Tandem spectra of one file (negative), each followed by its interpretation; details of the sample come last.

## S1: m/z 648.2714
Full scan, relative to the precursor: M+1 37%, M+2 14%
m/z 110.0247 | rel 11 | ion C5H4NO2-
m/z 128.0353 | rel 20 | ion C5H6NO3-
m/z 130.0508 | rel 3
m/z 146.0461 | rel 3
m/z 169.0618 | rel 3
m/z 187.0722 | rel 17 | ion C7H11N2O4-
m/z 195.0785 | rel 2
m/z 200.1040 | rel 2
m/z 203.0829 | rel 3
m/z 244.0948 | rel 4 | ion C9H14N3O5-
m/z 262.1196 | rel 2
m/z 300.1573 | rel 3
m/z 316.1258 | rel 3
m/z 333.1562 | rel 5
m/z 357.1777 | rel 14 | ion C15H25N4O6-
m/z 370.1741 | rel 4
m/z 390.1781 | rel 7
m/z 391.1651 | rel 2
m/z 411.1902 | rel 3
m/z 414.1630 | rel 10
m/z 429.1981 | rel 14
m/z 448.1827 | rel 4
m/z 486.2195 | rel 23
m/z 543.2215 | rel 4
m/z 558.2404 | rel 15 | ion C23H36N5O11- loss of C3H6O3
m/z 618.2529 | rel 100
m/z 619.2560 | rel 7
m/z 630.2611 | rel 4 | ion C26H40N5O13- loss of H2O
Assignment: Ion C26H42N5O14-, likely [M-H]- of C26H43N5O14; structure open. A better scan would help confirm this. Confidence 0.86. It comes off at 184 s. Collision energy 30.

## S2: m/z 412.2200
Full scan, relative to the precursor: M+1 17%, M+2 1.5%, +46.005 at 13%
m/z 74.0247 | rel 33 | ion C2H4NO2-
m/z 88.0406 | rel 2 | ion C3H6NO2-
m/z 114.0563 | rel 3 | ion C5H8NO2-
m/z 116.0722 | rel 2 | ion C5H10NO2-
m/z 127.0512 | rel 7 | ion C5H7N2O2-
m/z 128.0358 | rel 2 | ion C5H6NO3-
m/z 129.1029 | rel 4 | ion C6H13N2O-
m/z 145.0616 | rel 4 | ion C5H9N2O3-
m/z 167.0461 | rel 4 | ion C7H7N2O3-
m/z 167.0820 | rel 4 | ion C8H11N2O2-
m/z 169.0981 | rel 11 | ion C8H13N2O2-
m/z 184.0735 | rel 2 | ion C7H10N3O3-
m/z 184.1101 | rel 2
m/z 185.0929 | rel 6 | ion C8H13N2O3-
m/z 186.1248 | rel 15 | ion C8H16N3O2-
m/z 187.1088 | rel 5 | ion C8H15N2O3-
m/z 198.1247 | rel 28 | ion C9H16N3O2-
m/z 200.1402 | rel 6 | ion C9H18N3O2-
m/z 213.1247 | rel 4 | ion C10H17N2O3- loss of C8H13N3O3
m/z 240.1727 | rel 2
m/z 242.1144 | rel 26 | ion C10H16N3O4- loss of C8H14N2O2
m/z 266.1511 | rel 3 | ion C13H20N3O3- loss of C5H10N2O3
m/z 267.0983 | rel 4 | ion C12H15N2O5- loss of C6H15N3O
m/z 271.1786 | rel 2
m/z 324.1234 | rel 2
m/z 337.1876 | rel 9 | ion C16H25N4O4- loss of C2H5NO2
m/z 368.2344 | rel 4
m/z 412.2216 | rel 100 | ion C18H30N5O6- precursor
Assignment: [M-H]- of C18H31N5O6; a weak lead is CCC(C)C(N)C(=O)N1CCCC1C(=O)NC(C)C(=O)NCC(=O)NCC(=O)O or something close to it. Class: Polypeptides. Confidence 0.51. It comes off at 185 s. Collision energy 30.

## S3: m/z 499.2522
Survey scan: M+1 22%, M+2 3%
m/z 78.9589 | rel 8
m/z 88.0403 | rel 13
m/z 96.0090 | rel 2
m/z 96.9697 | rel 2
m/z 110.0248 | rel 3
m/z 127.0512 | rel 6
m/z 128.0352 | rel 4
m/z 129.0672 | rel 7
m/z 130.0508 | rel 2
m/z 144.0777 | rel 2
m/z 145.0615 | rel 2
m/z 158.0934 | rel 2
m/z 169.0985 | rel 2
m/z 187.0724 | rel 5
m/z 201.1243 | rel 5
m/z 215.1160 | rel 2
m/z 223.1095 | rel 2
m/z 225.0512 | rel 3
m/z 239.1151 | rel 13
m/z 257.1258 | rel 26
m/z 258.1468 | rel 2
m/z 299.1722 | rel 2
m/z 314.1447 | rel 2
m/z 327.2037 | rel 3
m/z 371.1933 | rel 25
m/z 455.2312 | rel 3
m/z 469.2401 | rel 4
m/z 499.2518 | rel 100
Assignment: Candidate ion formulas, none certain: C21H35N6O8-, score 0.59. The first would be C21H36N6O8 as [M-H]-. Under C21H35N6O8-: peaks explained: 469.2401 C20H33N6O7-, 371.1933 C16H27N4O6-, 327.2037 C15H27N4O4-, 299.1722 C13H23N4O4-, 258.1468 C11H20N3O4-, 257.1258 C10H17N4O4-, 239.1151 C10H15N4O3-, 225.0512 C9H9N2O5-, 223.1095 C11H15N2O3-, 201.1243 C9H17N2O3-, 187.0724 C7H11N2O4-, 169.0985 C8H13N2O2-, 158.0934 C6H12N3O2-, 145.0615 C5H9N2O3-, 144.0777 C5H10N3O2-, 130.0508 C5H8NO3-, 129.0672 C5H9N2O2-, 128.0352 C5H6NO3-, 127.0512 C5H7N2O2-, 110.0248 C5H4NO2-, 96.0090 C4H2NO2-, 88.0403 C3H6NO2-. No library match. It comes off at 185 s. Collision energy 30.

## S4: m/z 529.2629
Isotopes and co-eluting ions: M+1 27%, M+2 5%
m/z 88.0401 | rel 5 | ion C3H6NO2-
m/z 110.0248 | rel 5 | ion C5H4NO2-
m/z 128.0356 | rel 5 | ion C5H6NO3-
m/z 129.0671 | rel 5 | ion C5H9N2O2-
m/z 145.0617 | rel 6 | ion C5H9N2O3-
m/z 169.0986 | rel 3
m/z 186.1258 | rel 3
m/z 187.0727 | rel 2
m/z 271.1407 | rel 2
m/z 272.1440 | rel 3
m/z 281.1624 | rel 5 | ion C13H21N4O3-
m/z 282.1687 | rel 5
m/z 299.1724 | rel 20 | ion C13H23N4O4-
m/z 300.1759 | rel 22
m/z 315.1313 | rel 22 | ion C12H19N4O6-
m/z 316.1341 | rel 22
m/z 485.2360 | rel 15 | ion C20H33N6O8- loss of C2H4O
m/z 486.2390 | rel 100
m/z 487.2424 | rel 4
m/z 500.2546 | rel 4
Assignment: Ion C22H37N6O9-, likely [M-H]- of C22H38N6O9; structure open. Class: Carboxylic acids and derivatives. A better scan would help confirm this. Confidence 0.91. It comes off at 186 s. Collision energy 30.

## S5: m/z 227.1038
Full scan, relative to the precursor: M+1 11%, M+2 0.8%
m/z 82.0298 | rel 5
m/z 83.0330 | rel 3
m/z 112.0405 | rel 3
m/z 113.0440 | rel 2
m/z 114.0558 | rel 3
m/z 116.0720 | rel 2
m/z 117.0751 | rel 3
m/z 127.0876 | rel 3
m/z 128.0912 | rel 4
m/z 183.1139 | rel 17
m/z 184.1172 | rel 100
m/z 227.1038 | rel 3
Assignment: Ion formula C10H15N2O4-; adduct and structure open. May be an in-source fragment. Much of the strong signal is not assigned to this ion. It comes off at 189 s. Collision energy 30.

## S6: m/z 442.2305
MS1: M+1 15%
m/z 74.0246 | rel 29 | ion C2H4NO2-
m/z 113.0357 | rel 6 | ion C4H5N2O2-
m/z 127.0513 | rel 15 | ion C5H7N2O2-
m/z 128.0356 | rel 12 | ion C5H6NO3-
m/z 130.0618 | rel 15 | ion C4H8N3O2-
m/z 145.0616 | rel 4 | ion C5H9N2O3-
m/z 169.0981 | rel 8 | ion C8H13N2O2-
m/z 171.0772 | rel 15 | ion C7H11N2O3-
m/z 174.0887 | rel 9 | ion C6H12N3O3-
m/z 198.1252 | rel 8 | ion C9H16N3O2-
m/z 209.1299 | rel 9 | ion C11H17N2O2-
m/z 224.1051 | rel 5
m/z 227.1408 | rel 4 | ion C11H19N2O3-
m/z 240.1714 | rel 28 | ion C12H22N3O2-
m/z 242.1150 | rel 15 | ion C10H16N3O4-
m/z 267.0994 | rel 4 | ion C12H15N2O5- loss of C7H17N3O2
m/z 279.1840 | rel 5
m/z 284.1610 | rel 27 | ion C13H22N3O4- loss of C6H10N2O3
m/z 297.1577 | rel 4 | ion C13H21N4O4- loss of C6H11NO3
m/z 323.1710 | rel 14
m/z 341.1848 | rel 4
m/z 354.2135 | rel 9
m/z 367.1985 | rel 9 | ion C17H27N4O5- loss of C2H5NO2
m/z 381.1789 | rel 5 | ion C17H25N4O6- loss of C2H7NO
m/z 398.2076 | rel 53
m/z 412.2231 | rel 6
m/z 424.2186 | rel 5
m/z 442.2316 | rel 100 | ion C19H32N5O7- precursor
Assignment: Ion C19H32N5O7-, likely [M-H]- of C19H33N5O7; structure open. Confidence 0.99. It comes off at 190 s. Collision energy 30.

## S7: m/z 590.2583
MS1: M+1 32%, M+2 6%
m/z 74.0247 | rel 22 | ion C2H4NO2-
m/z 127.0513 | rel 22 | ion C5H7N2O2-
m/z 128.0354 | rel 26 | ion C5H6NO3-
m/z 145.0618 | rel 17 | ion C5H9N2O3-
m/z 172.1085 | rel 11 | ion C7H14N3O2-
m/z 186.0886 | rel 51 | ion C7H12N3O3-
m/z 187.0917 | rel 11
m/z 199.0726 | rel 7 | ion C8H11N2O4-
m/z 203.0825 | rel 15 | ion C11H11N2O2-
m/z 210.0766 | rel 22 | ion C10H12NO4-
m/z 216.0988 | rel 13 | ion C8H14N3O4-
m/z 217.0651 | rel 30 | ion C16H9O-
m/z 255.1108 | rel 9 | ion C10H15N4O4-
m/z 272.1142 | rel 13 | ion C12H18NO6-
m/z 273.1212 | rel 11 | ion C10H17N4O5-
m/z 299.1368 | rel 29 | ion C12H19N4O5-
m/z 316.1316 | rel 14 | ion C17H14N7-
m/z 317.1350 | rel 14 | ion C13H21N2O7-
m/z 342.1786 | rel 17 | ion C14H24N5O5-
m/z 343.1801 | rel 14 | ion C21H21N5-•
m/z 345.1236 | rel 14
m/z 363.1339 | rel 100
m/z 386.1680 | rel 73 | ion C15H24N5O7-
m/z 387.1711 | rel 90
m/z 390.1780 | rel 41
m/z 391.1811 | rel 73
m/z 429.2135 | rel 7
m/z 590.2556 | rel 38 | ion C26H36N7O9- precursor
Assignment: Ion C26H36N7O9-, likely [M-H]- of C26H37N7O9; structure open. A better scan would help confirm this. Confidence 0.87. It comes off at 191 s. Collision energy 30.

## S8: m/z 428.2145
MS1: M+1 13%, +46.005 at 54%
m/z 74.0247 | rel 5 | ion C2H4NO2-
m/z 88.0403 | rel 7 | ion C3H6NO2-
m/z 110.0247 | rel 55 | ion C5H4NO2-
m/z 127.0513 | rel 7 | ion C5H7N2O2-
m/z 128.0356 | rel 6 | ion C5H6NO3-
m/z 129.1028 | rel 4 | ion C6H13N2O-
m/z 130.0873 | rel 31 | ion C6H12NO2-
m/z 139.0880 | rel 5 | ion C7H11N2O-
m/z 145.0622 | rel 6 | ion C5H9N2O3-
m/z 169.0616 | rel 3 | ion C7H9N2O3-
m/z 169.0982 | rel 6 | ion C8H13N2O2-
m/z 171.0777 | rel 7 | ion C7H11N2O3-
m/z 186.0884 | rel 8 | ion C7H12N3O3-
m/z 187.1086 | rel 8 | ion C8H15N2O3-
m/z 200.1399 | rel 5 | ion C9H18N3O2-
m/z 213.1246 | rel 9 | ion C10H17N2O3-
m/z 214.1255 | rel 7
m/z 227.1404 | rel 3 | ion C11H19N2O3-
m/z 238.1566 | rel 4 | ion C12H20N3O2- loss of C6H10N2O5
m/z 256.1664 | rel 24 | ion C12H22N3O3- loss of C6H8N2O4
m/z 258.1100 | rel 7 | ion C10H16N3O5- loss of C8H14N2O2
m/z 297.1198 | rel 3 | ion C12H17N4O5- loss of C6H13NO2
m/z 300.1570 | rel 23 | ion C13H22N3O5- loss of C5H8N2O2
m/z 384.2296 | rel 6
m/z 397.2476 | rel 3
m/z 398.2041 | rel 9 | ion C17H28N5O6- loss of CH2O
m/z 410.2055 | rel 4 | ion C18H28N5O6- loss of H2O
m/z 428.2143 | rel 100 | ion C18H30N5O7- precursor
Assignment: Ion C18H30N5O7-, likely [M-H]- of C18H31N5O7; structure open. Class: Carboxylic acids and derivatives. A better scan would help confirm this. Confidence 0.90. It comes off at 193 s. Collision energy 30.

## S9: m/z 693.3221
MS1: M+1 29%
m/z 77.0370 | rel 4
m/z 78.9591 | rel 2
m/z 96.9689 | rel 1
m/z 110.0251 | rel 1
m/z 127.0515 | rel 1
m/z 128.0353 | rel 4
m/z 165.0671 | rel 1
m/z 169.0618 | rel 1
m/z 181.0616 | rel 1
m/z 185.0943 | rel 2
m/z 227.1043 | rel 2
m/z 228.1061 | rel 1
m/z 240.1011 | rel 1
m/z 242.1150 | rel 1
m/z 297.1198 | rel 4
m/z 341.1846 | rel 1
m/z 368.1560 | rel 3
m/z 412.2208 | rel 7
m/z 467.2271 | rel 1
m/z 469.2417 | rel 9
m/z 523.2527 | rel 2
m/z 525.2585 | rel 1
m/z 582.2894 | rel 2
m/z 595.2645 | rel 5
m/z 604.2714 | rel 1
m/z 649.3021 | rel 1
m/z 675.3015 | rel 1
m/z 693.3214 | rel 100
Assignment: By mass alone: 169.0618 C7H9N2O3-, 128.0353 C5H6NO3-, 127.0515 C5H7N2O2-, 110.0251 C5H4NO2-. No formula scored well. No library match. It comes off at 193 s. Collision energy 30.

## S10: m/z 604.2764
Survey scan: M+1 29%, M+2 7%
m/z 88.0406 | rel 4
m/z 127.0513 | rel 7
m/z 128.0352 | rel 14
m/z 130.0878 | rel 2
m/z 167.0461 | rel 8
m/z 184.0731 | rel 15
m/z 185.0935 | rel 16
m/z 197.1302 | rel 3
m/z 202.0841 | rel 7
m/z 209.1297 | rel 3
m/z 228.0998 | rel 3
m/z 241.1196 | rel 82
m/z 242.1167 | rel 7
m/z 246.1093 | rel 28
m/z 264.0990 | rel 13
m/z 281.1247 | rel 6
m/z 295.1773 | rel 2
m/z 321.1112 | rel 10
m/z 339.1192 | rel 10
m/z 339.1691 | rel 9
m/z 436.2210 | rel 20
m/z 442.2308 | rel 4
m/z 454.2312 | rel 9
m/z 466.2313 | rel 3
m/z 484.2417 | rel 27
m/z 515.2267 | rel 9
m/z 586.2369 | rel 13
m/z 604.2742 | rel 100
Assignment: By mass alone: 128.0352 C5H6NO3-, 127.0513 C5H7N2O2-, 88.0406 C3H6NO2-. No formula scored well. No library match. It comes off at 194 s. Collision energy 30.

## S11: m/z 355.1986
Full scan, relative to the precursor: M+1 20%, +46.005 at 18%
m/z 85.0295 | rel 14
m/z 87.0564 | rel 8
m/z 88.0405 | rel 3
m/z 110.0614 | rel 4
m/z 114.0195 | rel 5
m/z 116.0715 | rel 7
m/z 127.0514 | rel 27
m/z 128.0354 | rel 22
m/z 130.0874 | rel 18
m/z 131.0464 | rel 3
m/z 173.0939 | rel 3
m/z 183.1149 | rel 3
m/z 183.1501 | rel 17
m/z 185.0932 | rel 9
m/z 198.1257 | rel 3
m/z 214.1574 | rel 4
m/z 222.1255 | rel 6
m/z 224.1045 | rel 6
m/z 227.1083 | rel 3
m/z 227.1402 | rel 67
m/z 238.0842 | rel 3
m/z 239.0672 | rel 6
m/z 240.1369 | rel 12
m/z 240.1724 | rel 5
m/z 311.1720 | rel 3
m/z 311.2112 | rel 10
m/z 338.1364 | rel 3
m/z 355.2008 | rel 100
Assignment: Candidate ion formulas, none certain: C16H27N4O5-, score 0.66. The first would be C16H28N4O5 as [M-H]-. Under C16H27N4O5-: fragment formulas: 240.1724 C12H22N3O2-, 239.0672 C10H11N2O5-, 227.1402 C11H19N2O3-, 224.1045 C10H14N3O3-, 222.1255 C11H16N3O2-, 198.1257 C9H16N3O2-, 185.0932 C8H13N2O3-, 183.1501 C10H19N2O-, 173.0939 C7H13N2O3-, 131.0464 C4H7N2O3-, 130.0874 C6H12NO2-, 128.0354 C5H6NO3-, 127.0514 C5H7N2O2-, 116.0715 C5H10NO2-, 114.0195 C4H4NO3-, 110.0614 C6H8NO-, 87.0564 C3H7N2O-, 85.0295 C4H5O2-. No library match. It comes off at 194 s. Collision energy 30.

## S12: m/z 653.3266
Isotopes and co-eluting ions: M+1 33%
m/z 88.0403 | rel 3 | ion C3H6NO2-
m/z 110.0247 | rel 5 | ion C5H4NO2-
m/z 128.0352 | rel 2 | ion C5H6NO3-
m/z 145.0618 | rel 4 | ion C5H9N2O3-
m/z 169.0984 | rel 1 | ion C8H13N2O2-
m/z 216.0997 | rel 1
m/z 242.1158 | rel 2 | ion C11H12N7-
m/z 269.1617 | rel 1 | ion C12H21N4O3-
m/z 282.1459 | rel 1 | ion C13H20N3O4-
m/z 283.1414 | rel 5 | ion C12H19N4O4-
m/z 284.1239 | rel 2
m/z 313.1517 | rel 23 | ion C13H21N4O5-
m/z 356.1957 | rel 1
m/z 357.1769 | rel 2
m/z 370.1718 | rel 1 | ion C14H28NO10-
m/z 398.2007 | rel 1 | ion C12H28N7O8-
m/z 435.2373 | rel 3
m/z 436.2247 | rel 1 | ion C25H30N3O4-
m/z 453.2468 | rel 18 | ion C20H33N6O6-
m/z 454.2515 | rel 1
m/z 483.2211 | rel 8 | ion C20H31N6O8- loss of C8H14N2O2
m/z 485.2375 | rel 1 | ion C20H33N6O8- loss of C8H12N2O2
m/z 564.2772 | rel 1 | ion C25H38N7O8- loss of C3H7NO2
m/z 609.2971 | rel 1
m/z 623.2814 | rel 4
m/z 635.2875 | rel 1
m/z 636.2763 | rel 1
m/z 653.3257 | rel 100 | ion C28H45N8O10- precursor
Assignment: Best ion formula, uncertain: C28H45N8O10-. Confidence 0.59. It comes off at 195 s. Collision energy 30.

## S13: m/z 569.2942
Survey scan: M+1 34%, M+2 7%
m/z 96.0091 | rel 6 | ion C4H2NO2-
m/z 113.0715 | rel 2
m/z 114.0197 | rel 20 | ion C4H4NO3-
m/z 126.0564 | rel 4
m/z 127.0514 | rel 31 | ion C5H7N2O2-
m/z 128.0344 | rel 3
m/z 131.0459 | rel 3
m/z 145.0619 | rel 21 | ion C5H9N2O3-
m/z 180.1027 | rel 4 | ion C10H14NO2-
m/z 184.1095 | rel 5 | ion C8H14N3O2-
m/z 210.0882 | rel 11 | ion C9H12N3O3-
m/z 228.0990 | rel 29 | ion C9H14N3O4-
m/z 278.1868 | rel 7 | ion C15H24N3O2-
m/z 322.1762 | rel 4
m/z 340.1869 | rel 4
m/z 418.2456 | rel 8
m/z 436.2565 | rel 50
m/z 437.2540 | rel 2
m/z 440.2498 | rel 4
m/z 454.2670 | rel 100 | ion C21H36N5O6- loss of C4H5NO3
m/z 455.2696 | rel 5
m/z 507.2982 | rel 5
m/z 525.3115 | rel 5
m/z 551.2833 | rel 21 | ion C25H39N6O8- loss of H2O
m/z 569.2945 | rel 81 | ion C25H41N6O9- precursor
Assignment: [M-H]- of C25H42N6O9; a weak lead is CCC(C)C(NC(=O)C(N)CCC(=O)O)C(=O)NC(C(=O)N1CCCC1C(=O)NC(CC(N)=O)C(=O)O)C(C)C or something close to it. Confidence 0.51. It comes off at 195 s. Collision energy 30.

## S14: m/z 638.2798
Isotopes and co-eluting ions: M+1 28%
m/z 74.0249 | rel 7 | ion C2H4NO2-
m/z 78.9589 | rel 16
m/z 96.9695 | rel 4
m/z 110.0249 | rel 21 | ion C5H4NO2-
m/z 127.0513 | rel 4 | ion C5H7N2O2-
m/z 128.0354 | rel 100 | ion C5H6NO3-
m/z 129.0393 | rel 4
m/z 130.0515 | rel 4
m/z 141.0676 | rel 4 | ion C6H9N2O2-
m/z 143.0827 | rel 5 | ion C6H11N2O2-
m/z 146.0457 | rel 14 | ion C5H8NO4-
m/z 169.0620 | rel 8 | ion C7H9N2O3-
m/z 185.0567 | rel 18 | ion C7H9N2O4-
m/z 187.0737 | rel 3
m/z 226.9600 | rel 4
m/z 266.1153 | rel 6
m/z 272.1259 | rel 4
m/z 329.1548 | rel 4
m/z 395.6913 | rel 4
m/z 438.2137 | rel 4
m/z 460.2102 | rel 6
m/z 536.2452 | rel 4
m/z 545.2450 | rel 4
m/z 545.7488 | rel 4
m/z 573.7580 | rel 23
m/z 574.2593 | rel 13 | ion C23H38N6O11-•
m/z 608.3811 | rel 3
m/z 638.2887 | rel 23
Assignment: Ion C27H40N7O11-, likely [M-H]- of C27H41N7O11; structure open. A better scan would help confirm this. Confidence 0.73. It comes off at 197 s. Collision energy 30.

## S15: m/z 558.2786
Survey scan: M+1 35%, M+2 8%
m/z 74.0249 | rel 6 | ion C2H4NO2-
m/z 78.9590 | rel 6
m/z 127.0512 | rel 7 | ion C5H7N2O2-
m/z 128.0354 | rel 80 | ion C5H6NO3-
m/z 171.0776 | rel 26 | ion C7H11N2O3-
m/z 172.0809 | rel 6
m/z 180.1031 | rel 30 | ion C10H14NO2-
m/z 181.1066 | rel 12
m/z 184.0733 | rel 6 | ion C7H10N3O3-
m/z 185.0569 | rel 25 | ion C7H9N2O4-
m/z 223.1085 | rel 8 | ion C11H15N2O3-
m/z 227.1037 | rel 35 | ion C10H15N2O4-
m/z 274.1410 | rel 16 | ion C11H20N3O5-
m/z 298.1407 | rel 8 | ion C13H20N3O5-
m/z 331.1628 | rel 11 | ion C13H23N4O6-
m/z 351.2034 | rel 8
m/z 352.2060 | rel 8
m/z 395.1966 | rel 8
m/z 396.1925 | rel 8 | ion C22H26N3O4- loss of C2H14N2O6
m/z 452.2134 | rel 11 | ion C17H32N4O10-•
m/z 453.2158 | rel 20
m/z 470.2252 | rel 20 | ion C20H32N5O8- loss of C4H8O2
m/z 471.2279 | rel 29
m/z 497.2513 | rel 7
m/z 514.2523 | rel 37 | ion C22H36N5O9- loss of C2H4O
m/z 515.2550 | rel 100
m/z 541.2640 | rel 10
m/z 558.2790 | rel 7 | ion C24H40N5O10- precursor
Assignment: Ion C24H40N5O10-, likely [M-H]- of C24H41N5O10; structure open. A better scan would help confirm this. Confidence 0.87. It comes off at 197 s. Collision energy 30.

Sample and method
Organism: Lacticaseibacillus casei
Acquired on: Thermo Orbitrap Exploris 120
Study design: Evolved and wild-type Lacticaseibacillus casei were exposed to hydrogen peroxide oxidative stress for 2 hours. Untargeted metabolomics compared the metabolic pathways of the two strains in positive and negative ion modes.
Method: negative ion mode, reversed phase
Medium: MRS
Treatment: hydrogen peroxide oxidative stress
Dose: 1.5 mM
Time: 2 hours
Material: bacterial cells
Genotype: evolved strain
Data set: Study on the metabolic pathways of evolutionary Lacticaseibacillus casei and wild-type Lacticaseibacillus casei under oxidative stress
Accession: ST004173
